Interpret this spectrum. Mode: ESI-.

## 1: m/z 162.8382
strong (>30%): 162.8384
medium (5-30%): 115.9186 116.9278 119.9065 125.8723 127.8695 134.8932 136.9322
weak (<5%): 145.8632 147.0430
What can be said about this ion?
Likely inorganic or metal-containing ion. Confidence 0.80. Retention 0.2 min. Collision energy 40.

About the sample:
Organism or sample type: Homo sapiens
Acquired on: Thermo Orbitrap Exploris 120
Material: whole blood
Method: negative ion mode, C18
This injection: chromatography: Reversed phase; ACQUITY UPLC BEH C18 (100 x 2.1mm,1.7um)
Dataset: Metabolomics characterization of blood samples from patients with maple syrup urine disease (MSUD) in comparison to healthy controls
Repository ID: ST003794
